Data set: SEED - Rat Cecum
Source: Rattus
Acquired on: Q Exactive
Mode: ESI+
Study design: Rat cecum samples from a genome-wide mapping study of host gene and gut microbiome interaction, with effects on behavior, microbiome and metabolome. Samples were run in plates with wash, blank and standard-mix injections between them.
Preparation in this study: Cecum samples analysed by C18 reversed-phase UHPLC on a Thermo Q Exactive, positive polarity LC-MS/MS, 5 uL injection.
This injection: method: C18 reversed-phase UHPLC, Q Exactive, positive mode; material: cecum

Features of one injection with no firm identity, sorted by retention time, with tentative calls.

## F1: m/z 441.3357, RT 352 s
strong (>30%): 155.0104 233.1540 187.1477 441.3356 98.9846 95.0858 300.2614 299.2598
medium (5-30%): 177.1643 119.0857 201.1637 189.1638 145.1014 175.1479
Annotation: Best ion formula, uncertain: C29H45O3+. (p = 0.69).
Peak assignments: 441.3356: C29H45O3+ (precursor); 233.1540: C15H21O2+; 201.1637: C15H21+; 189.1638: C14H21+; 187.1477: C14H19+; 177.1643: C13H21+; 175.1479: C13H19+; 145.1014: C11H13+; 119.0857: C9H11+; 95.0858: C7H11+

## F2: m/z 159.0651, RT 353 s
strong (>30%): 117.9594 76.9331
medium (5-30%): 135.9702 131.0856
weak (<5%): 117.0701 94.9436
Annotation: Reads as inorganic or metal-containing ion. (p = 0.80)

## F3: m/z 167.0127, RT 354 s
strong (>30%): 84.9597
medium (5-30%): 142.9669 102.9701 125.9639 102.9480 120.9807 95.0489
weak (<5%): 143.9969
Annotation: Reads as inorganic or metal-containing ion. (p = 0.80)

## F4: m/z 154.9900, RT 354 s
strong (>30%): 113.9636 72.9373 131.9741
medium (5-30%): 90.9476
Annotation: Reads as inorganic or metal-containing ion. (p = 0.80)

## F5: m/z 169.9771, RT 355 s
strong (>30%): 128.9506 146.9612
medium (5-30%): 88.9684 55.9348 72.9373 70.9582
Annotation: Reads as inorganic or metal-containing ion. (p = 0.80)

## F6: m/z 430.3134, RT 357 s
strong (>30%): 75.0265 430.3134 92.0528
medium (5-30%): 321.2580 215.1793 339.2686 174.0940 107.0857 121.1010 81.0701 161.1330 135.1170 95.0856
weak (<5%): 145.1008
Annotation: Ion C27H44NOS+, likely [M+H-2H2O]+ of C27H47NO3S; structure open. (p = 0.81).
Chance of each structure for C27H47NO3S [M+H-2H2O]+: 24% CSCCNC(=O)CCC(C)C1CCC2C3C(O)CC4CC(O)CCC4(C)C3CCC12C; 11% CSCCNC(=O)CCC(C)C1CCC2C3CC(O)C4CC(O)CCC4(C)C3CCC12C (in silico); 4% CSCCNC(=O)CCC(C)C1CCC2C3CCC4CC(O)CCC4(C)C3CC(O)C12C; 61% not listed
Peak assignments: 430.3134: C27H44NOS+ (precursor); 339.2686: C24H35O+; 321.2580: C24H33+; 215.1793: C16H23+; 174.0940: C8H16NOS+; 161.1330: C12H17+; 145.1008: C11H13+; 135.1170: C10H15+; 121.1010: C9H13+; 107.0857: C8H11+; 95.0856: C7H11+; 92.0528: C3H10NS+; 81.0701: C6H9+; 75.0265: C3H7S+

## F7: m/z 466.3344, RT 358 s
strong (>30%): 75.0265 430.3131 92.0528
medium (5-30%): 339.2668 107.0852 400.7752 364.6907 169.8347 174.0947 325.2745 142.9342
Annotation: [M+H]+ of C27H47NO3S; a weak lead is CSCCNC(=O)CCC(C)C1CCC2C3C(O)CC4CC(O)CCC4(C)C3CCC12C or something close to it. Likely class: Steroids and steroid derivatives. (p = 0.51).
Chance of each structure for C27H47NO3S [M+H]+: 20% CSCCNC(=O)CCC(C)C1CCC2C3C(O)CC4CC(O)CCC4(C)C3CCC12C; 8% CSCCNC(=O)CCC(C)C1CCC2C3CCC4CC(O)CCC4(C)C3CC(O)C12C; 5% CSCCNC(=O)CCC(C)C1CCC2C3CC(O)C4CC(O)CCC4(C)C3CCC12C (in silico); 67% not listed
Peak assignments: 430.3131: C27H44NOS+; 339.2668: C24H35O+; 325.2745: C20H37O3+; 174.0947: C8H16NOS+; 107.0852: C8H11+; 92.0528: C3H10NS+; 75.0265: C3H7S+

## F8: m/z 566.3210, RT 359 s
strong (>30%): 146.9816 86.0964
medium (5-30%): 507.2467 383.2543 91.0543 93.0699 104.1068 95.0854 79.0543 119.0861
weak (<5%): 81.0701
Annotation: Ion C28H50NNaO7P+, likely [M+Na]+ of C28H50NO7P; structure open. (p = 0.98).
Peak assignments: 507.2467: C25H41NaO7P+; 146.9816: C2H5NaO4P+; 119.0861: C9H11+; 104.1068: C5H14NO+; 95.0854: C7H11+; 93.0699: C7H9+; 91.0543: C7H7+; 86.0964: C5H12N+; 81.0701: C6H9+; 79.0543: C6H7+

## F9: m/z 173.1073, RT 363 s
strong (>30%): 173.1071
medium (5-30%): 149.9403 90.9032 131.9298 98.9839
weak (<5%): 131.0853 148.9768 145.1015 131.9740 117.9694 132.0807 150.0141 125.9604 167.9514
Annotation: Reads as inorganic or metal-containing ion. A better scan would help confirm this. (p = 0.78)

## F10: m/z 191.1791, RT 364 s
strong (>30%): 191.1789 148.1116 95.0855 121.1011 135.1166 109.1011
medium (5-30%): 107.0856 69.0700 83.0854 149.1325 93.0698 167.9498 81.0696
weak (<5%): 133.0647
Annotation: The ion is C14H23+. (p = 1.00).
Peak assignments: 191.1789: C14H23+ (precursor); 149.1325: C11H17+; 135.1166: C10H15+; 121.1011: C9H13+; 109.1011: C8H13+; 107.0856: C8H11+; 95.0855: C7H11+; 93.0698: C7H9+; 83.0854: C6H11+; 81.0696: C6H9+; 69.0700: C5H9+

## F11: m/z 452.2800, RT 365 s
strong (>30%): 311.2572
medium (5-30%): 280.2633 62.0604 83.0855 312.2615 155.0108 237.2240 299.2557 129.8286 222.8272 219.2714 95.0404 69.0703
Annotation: Small ions: 83.0855 C6H11+, 69.0703 C5H9+, 62.0604 C2H8NO+. Formula candidates: C28H38NO4+, score 0.37. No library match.

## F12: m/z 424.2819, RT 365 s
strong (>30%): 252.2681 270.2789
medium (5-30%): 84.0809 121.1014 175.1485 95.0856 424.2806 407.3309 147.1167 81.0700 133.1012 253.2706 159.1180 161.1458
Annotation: Ion C20H43NO6P+, likely [M+H]+ of C20H42NO6P; structure open. Likely class: Glycerophospholipids. (p = 0.83).
Peak assignments: 424.2806: C20H43NO6P+ (precursor); 270.2789: C17H36NO+; 252.2681: C17H34N+; 175.1485: C13H19+; 147.1167: C11H15+; 133.1012: C10H13+; 121.1014: C9H13+; 95.0856: C7H11+; 84.0809: C5H10N+; 81.0700: C6H9+

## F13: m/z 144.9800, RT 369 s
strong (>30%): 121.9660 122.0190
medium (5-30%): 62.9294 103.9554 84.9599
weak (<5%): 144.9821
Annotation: Reads as inorganic or metal-containing ion. (p = 0.80)

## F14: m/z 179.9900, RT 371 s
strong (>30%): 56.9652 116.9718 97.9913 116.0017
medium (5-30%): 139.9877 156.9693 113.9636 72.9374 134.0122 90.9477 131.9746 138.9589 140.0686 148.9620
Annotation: Reads as inorganic or metal-containing ion. (p = 0.80)

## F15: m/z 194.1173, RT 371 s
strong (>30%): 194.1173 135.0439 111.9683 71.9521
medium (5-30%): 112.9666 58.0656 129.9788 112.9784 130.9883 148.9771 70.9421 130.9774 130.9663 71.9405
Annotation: Ion C11H16NO2+, likely [M]+ of C11H16NO2; structure open.

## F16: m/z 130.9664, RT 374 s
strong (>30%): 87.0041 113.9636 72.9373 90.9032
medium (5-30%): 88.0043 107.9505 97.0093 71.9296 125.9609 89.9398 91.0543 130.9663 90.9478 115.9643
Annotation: Reads as inorganic or metal-containing ion. (p = 0.80)

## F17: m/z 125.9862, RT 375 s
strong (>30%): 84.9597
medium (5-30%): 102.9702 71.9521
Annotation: Likely calcium adduct ion: CaC3H4NO2+. (p = 0.65)

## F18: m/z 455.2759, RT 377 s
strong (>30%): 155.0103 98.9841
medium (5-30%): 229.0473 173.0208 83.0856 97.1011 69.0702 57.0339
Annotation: A weak lead: LPG O-15:1, C21H43O8P, [M+H]+. (p = 0.51).
Peak assignments: 229.0473: C6H14O7P+; 173.0208: C3H10O6P+; 155.0103: C3H8O5P+; 98.9841: H4O4P+; 97.1011: C7H13+; 83.0856: C6H11+; 69.0702: C5H9+; 57.0339: C3H5O+

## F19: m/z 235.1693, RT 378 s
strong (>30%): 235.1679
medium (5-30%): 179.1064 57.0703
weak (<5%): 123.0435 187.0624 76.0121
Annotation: [M+H]+ of C15H22O2, probably 3,5-Ditert-butyl-4-hydroxybenzaldehyde, CC(C)(C)c1cc(C=O)cc(C(C)(C)C)c1O. (p = 0.88).
Chance of each structure for C15H22O2 [M+H]+: 88% 3,5-Ditert-butyl-4-hydroxybenzaldehyde, CC(C)(C)c1cc(C=O)cc(C(C)(C)C)c1O; 6% 3,5-Di-tert-butylsalicylaldehyde, CC(C)(C)c1cc(C=O)c(O)c(C(C)(C)C)c1; 6% not listed
Peak assignments: 235.1679: C15H23O2+ (precursor); 179.1064: C11H15O2+; 123.0435: C7H7O2+; 57.0703: C4H9+

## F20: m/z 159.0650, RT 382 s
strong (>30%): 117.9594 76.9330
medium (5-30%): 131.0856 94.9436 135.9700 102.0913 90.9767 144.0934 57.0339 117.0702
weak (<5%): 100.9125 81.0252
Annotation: Reads as inorganic or metal-containing ion. A better scan would help confirm this. (p = 0.78)

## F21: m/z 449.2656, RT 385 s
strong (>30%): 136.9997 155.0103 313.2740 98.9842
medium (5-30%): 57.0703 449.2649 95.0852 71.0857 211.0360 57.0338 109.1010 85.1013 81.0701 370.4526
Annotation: Best ion formula, uncertain: C22H42O7P+. This ion alone may not settle the call. (p = 0.66).
Peak assignments: 449.2649: C22H42O7P+ (precursor); 313.2740: C19H37O3+; 211.0360: C6H12O6P+; 155.0103: C3H8O5P+; 136.9997: C3H6O4P+; 109.1010: C8H13+; 98.9842: H4O4P+; 95.0852: C7H11+; 85.1013: C6H13+; 81.0701: C6H9+; 71.0857: C5H11+; 57.0703: C4H9+; 57.0338: C3H5O+

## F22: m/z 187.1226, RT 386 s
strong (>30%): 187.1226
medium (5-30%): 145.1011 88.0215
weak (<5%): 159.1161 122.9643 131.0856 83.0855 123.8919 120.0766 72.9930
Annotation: Ion C12H15N2+, likely [M+H]+ of C12H14N2; structure open. A better scan would help confirm this. (p = 0.84).
Chance of each structure for C12H14N2 [M+H]+: 29% 3,5-dimethyl-3,4-dihydro-1H-isoquinoline-2-carbonitrile, Cc1cccc2c1CC(C)N(C#N)C2; 11% 7,8-dimethyl-1,5-diazacyclododeca-3,4,7,9,10,12-hexaene, CC1=C(C)CN=C=CCN=CC=C=C1; 5% C=C1C(C#N)C=CC(C)(C)C1(C)C#N; 55% not listed
Peak assignments: 187.1226: C12H15N2+ (precursor); 145.1011: C11H13+; 131.0856: C10H11+; 83.0855: C6H11+

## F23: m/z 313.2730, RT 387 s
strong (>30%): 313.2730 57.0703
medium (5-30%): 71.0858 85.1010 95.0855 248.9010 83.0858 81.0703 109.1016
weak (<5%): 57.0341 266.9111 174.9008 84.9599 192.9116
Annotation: Probably MG 16:0, C19H38O4, as [M+H-H2O]+. (p = 0.81).
Peak assignments: 313.2730: C19H37O3+ (precursor); 109.1016: C8H13+; 95.0855: C7H11+; 85.1010: C6H13+; 83.0858: C6H11+; 81.0703: C6H9+; 71.0858: C5H11+; 57.0703: C4H9+; 57.0341: C3H5O+

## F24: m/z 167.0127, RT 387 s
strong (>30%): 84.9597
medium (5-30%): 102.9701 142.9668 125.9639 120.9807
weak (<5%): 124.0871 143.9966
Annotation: Reads as inorganic or metal-containing ion. (p = 0.80)

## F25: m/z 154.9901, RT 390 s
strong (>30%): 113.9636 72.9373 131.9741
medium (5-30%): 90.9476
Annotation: Reads as inorganic or metal-containing ion. (p = 0.80)

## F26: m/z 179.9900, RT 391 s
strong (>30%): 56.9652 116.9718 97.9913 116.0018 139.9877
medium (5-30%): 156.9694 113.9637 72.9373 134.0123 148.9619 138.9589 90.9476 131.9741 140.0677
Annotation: Reads as inorganic or metal-containing ion. (p = 0.80)

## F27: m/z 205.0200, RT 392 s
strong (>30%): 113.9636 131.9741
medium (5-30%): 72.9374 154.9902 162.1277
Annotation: Reads as inorganic or metal-containing ion. (p = 0.80)

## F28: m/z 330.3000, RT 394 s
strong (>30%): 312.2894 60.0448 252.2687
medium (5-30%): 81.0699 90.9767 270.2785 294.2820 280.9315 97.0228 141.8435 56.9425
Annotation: Ion C19H40NO3+, likely [M+H]+ of C19H39NO3; structure open. (p = 0.94).
Peak assignments: 312.2894: C19H38NO2+; 270.2785: C17H36NO+; 252.2687: C17H34N+; 81.0699: C6H9+; 60.0448: C2H6NO+

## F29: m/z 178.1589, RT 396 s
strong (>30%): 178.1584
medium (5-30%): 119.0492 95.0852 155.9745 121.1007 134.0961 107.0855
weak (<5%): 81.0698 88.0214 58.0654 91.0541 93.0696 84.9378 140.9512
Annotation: Best ion formula, uncertain: C12H20N+. (p = 0.75).
Peak assignments: 178.1584: C12H20N+ (precursor); 134.0961: C9H12N+; 121.1007: C9H13+; 107.0855: C8H11+; 95.0852: C7H11+; 93.0696: C7H9+; 91.0541: C7H7+; 81.0698: C6H9+; 58.0654: C3H8N+
